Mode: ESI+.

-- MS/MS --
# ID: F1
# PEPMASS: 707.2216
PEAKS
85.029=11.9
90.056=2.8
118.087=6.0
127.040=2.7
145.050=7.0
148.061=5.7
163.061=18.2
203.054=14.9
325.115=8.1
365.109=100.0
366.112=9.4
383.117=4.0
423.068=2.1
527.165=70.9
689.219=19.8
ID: Ion formula probably C24H44NaO22+.

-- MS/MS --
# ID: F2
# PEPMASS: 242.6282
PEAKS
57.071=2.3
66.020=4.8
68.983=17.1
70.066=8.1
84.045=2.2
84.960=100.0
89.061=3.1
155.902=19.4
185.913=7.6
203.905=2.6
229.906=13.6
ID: Likely inorganic or metal-containing ion.

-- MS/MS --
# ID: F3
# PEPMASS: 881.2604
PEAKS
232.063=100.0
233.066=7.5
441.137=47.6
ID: [M+H]+ of C40H40N12O8S2; best candidate, uncertain: O=S(=O)(O)c1cc(Nc2nc(Nc3ccccc3)nc(N3CCOCC3)n2)ccc1C=Cc1ccc(Nc2nc(Nc3ccccc3)nc(N3CCOCC3)n2)cc1S(=O)(=O)O.
Ranked candidates for C40H40N12O8S2 [M+H]+: 51% O=S(=O)(O)c1cc(Nc2nc(Nc3ccccc3)nc(N3CCOCC3)n2)ccc1C=Cc1ccc(Nc2nc(Nc3ccccc3)nc(N3CCOCC3)n2)cc1S(=O)(=O)O; 49% something else

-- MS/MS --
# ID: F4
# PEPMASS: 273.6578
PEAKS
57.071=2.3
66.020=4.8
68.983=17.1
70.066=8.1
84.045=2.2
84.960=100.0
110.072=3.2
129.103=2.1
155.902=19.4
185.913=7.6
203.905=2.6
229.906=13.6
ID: Likely inorganic or metal-containing ion.

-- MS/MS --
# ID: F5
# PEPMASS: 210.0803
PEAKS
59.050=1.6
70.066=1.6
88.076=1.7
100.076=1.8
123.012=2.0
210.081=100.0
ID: [M+H]+ of C7H15NO4S, probably 3[N-Morpholino]propane sulfonic acid, O=S(=O)(O)CCCN1CCOCC1. Class: Oxazinanes.
Peak formulas, by exact mass: 210.081: precursor; 100.076: C5H10NO+ methylene-morpholinium; 88.076: C4H10NO+; 70.066: C4H8N+; 59.050: C3H7O+
Ranked candidates for C7H15NO4S [M+H]+: 82% 3[N-Morpholino]propane sulfonic acid, O=S(=O)(O)CCCN1CCOCC1; 18% something else

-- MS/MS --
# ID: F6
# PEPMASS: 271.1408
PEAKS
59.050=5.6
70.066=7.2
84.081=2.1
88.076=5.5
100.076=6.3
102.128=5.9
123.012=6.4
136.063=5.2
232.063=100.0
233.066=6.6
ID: Ion formula probably C11H19N4O4+. Some main peaks are unassigned, so the spectrum may be mixed.

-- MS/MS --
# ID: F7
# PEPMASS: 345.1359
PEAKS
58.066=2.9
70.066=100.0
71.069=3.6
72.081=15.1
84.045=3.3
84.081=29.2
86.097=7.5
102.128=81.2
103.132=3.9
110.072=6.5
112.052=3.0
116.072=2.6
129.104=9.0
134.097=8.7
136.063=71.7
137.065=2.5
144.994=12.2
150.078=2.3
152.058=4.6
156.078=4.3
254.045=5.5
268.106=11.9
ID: [M+H-H2O]+ of C17H19FN4O4; best candidate, uncertain: Marbofloxacin, CN1CCN(c2c(F)cc3c(=O)c(C(=O)O)cn4c3c2OCN4C)CC1.
Peak formulas, by exact mass: 136.063: C7H8N2O+•; 86.097: C5H12N+; 84.081: C5H10N+; 72.081: C4H10N+; 70.066: C4H8N+

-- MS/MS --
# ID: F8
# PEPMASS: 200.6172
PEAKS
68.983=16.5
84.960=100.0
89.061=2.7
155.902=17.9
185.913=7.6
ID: Likely inorganic or metal-containing ion.

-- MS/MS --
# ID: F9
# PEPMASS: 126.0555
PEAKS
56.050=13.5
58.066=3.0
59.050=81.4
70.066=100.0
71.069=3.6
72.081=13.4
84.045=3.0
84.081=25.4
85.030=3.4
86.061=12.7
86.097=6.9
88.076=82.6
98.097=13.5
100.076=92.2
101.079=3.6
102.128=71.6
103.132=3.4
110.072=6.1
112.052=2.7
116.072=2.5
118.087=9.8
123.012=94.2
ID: Ion formula probably C6H8NO2+. Some main peaks are unassigned, so the spectrum may be mixed.

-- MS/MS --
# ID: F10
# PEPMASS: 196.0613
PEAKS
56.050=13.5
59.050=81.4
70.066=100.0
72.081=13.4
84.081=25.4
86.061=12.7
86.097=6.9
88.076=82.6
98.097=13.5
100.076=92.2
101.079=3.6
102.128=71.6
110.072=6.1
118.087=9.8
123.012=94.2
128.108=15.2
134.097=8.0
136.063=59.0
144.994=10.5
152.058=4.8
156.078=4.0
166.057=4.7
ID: [M+H]+ of C6H13NO4S; best candidate, uncertain: MES, O=S(=O)(O)CCN1CCOCC1.
Peak formulas, by exact mass: 118.087: C5H12NO2+ loss of CH2O2S; 100.076: C5H10NO+ loss of CH4O3S; 98.097: C6H12N+ loss of H2O4S; 88.076: C4H10NO+; 86.097: C5H12N+; 86.061: C4H8NO+; 84.081: C5H10N+; 72.081: C4H10N+; 70.066: C4H8N+; 59.050: C3H7O+; 56.050: C3H6N+
Ranked candidates for C6H13NO4S [M+H]+: 62% MES, O=S(=O)(O)CCN1CCOCC1; 38% something else

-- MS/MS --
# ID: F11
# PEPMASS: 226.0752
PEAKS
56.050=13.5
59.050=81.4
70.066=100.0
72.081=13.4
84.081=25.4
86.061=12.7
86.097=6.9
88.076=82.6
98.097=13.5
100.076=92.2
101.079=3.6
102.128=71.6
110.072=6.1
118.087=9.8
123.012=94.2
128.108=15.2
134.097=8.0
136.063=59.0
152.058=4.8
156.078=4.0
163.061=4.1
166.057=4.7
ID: [M+H]+ of C7H15NO5S; best candidate, uncertain: 2-Hydroxy-3-morpholinopropanesulfonic acid, O=S(=O)(O)CC(O)CN1CCOCC1. Class: Oxazinanes.
Peak formulas, by exact mass: 128.108: C7H14NO+ loss of H2O4S; 118.087: C5H12NO2+; 102.128: C6H16N+; 100.076: C5H10NO+; 98.097: C6H12N+; 88.076: C4H10NO+; 86.097: C5H12N+; 86.061: C4H8NO+; 84.081: C5H10N+; 72.081: C4H10N+; 70.066: C4H8N+; 59.050: C3H7O+; 56.050: C3H6N+
Ranked candidates for C7H15NO5S [M+H]+: 69% 2-Hydroxy-3-morpholinopropanesulfonic acid, O=S(=O)(O)CC(O)CN1CCOCC1; 31% something else

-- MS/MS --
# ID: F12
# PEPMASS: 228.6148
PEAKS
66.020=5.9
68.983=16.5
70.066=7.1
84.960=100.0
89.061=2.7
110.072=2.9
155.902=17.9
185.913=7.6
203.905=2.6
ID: Likely inorganic or metal-containing ion.

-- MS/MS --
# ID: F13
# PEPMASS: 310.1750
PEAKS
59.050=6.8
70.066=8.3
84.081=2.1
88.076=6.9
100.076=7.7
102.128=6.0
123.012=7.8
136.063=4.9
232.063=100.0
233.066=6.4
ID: Ion formula probably C15H24N3O4+. This spectrum alone may not be enough to confirm it. Some main peaks are unassigned, so the spectrum may be mixed.

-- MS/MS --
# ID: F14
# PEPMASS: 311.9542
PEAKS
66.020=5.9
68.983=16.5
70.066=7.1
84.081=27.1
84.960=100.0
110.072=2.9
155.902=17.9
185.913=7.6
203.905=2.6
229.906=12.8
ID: Likely inorganic or metal-containing ion.

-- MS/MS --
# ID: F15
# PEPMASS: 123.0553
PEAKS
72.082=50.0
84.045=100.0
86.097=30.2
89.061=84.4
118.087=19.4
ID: Ion formula probably C6H7N2O+. Some main peaks are unassigned, so the spectrum may be mixed.

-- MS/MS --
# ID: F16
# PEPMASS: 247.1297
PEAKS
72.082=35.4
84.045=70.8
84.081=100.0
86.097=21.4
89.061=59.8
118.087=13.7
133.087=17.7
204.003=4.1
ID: Ion formula probably C10H19N2O5+.
Peak formulas, by exact mass: 89.061: C4H9O2+; 86.097: C5H12N+; 84.081: C5H10N+; 84.045: C4H6NO+; 72.082: C4H10N+
Ranked candidates for C10H18N2O5 [M+H]+: 43% gamma-glutamylvaline, CC(C)C(NC(=O)CCC(N)C(=O)O)C(=O)O; 57% something else
